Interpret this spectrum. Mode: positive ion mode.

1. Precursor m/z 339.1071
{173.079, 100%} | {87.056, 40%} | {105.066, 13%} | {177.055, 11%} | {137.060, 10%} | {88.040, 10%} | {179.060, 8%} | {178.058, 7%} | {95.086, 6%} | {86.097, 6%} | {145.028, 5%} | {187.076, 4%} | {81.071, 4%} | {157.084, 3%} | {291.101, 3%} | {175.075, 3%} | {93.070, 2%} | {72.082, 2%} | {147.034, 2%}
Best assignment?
Best ion formula, uncertain: C16H19O8+. This spectrum alone may not be enough to confirm it. Some main peaks are unassigned, so the spectrum may be mixed. RT 538 s.

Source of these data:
MS platform: Q Exactive
Study design: Streptomyces scabiei 87.22 was grown on three media (modified MYM, YMS and OBA) and extracted with ethyl acetate. Medium-only controls were run alongside cultures to separate strain metabolites from medium background.
Sample metadata: run type: medium control; medium: OBA agar; extract: ethyl acetate
Dataset: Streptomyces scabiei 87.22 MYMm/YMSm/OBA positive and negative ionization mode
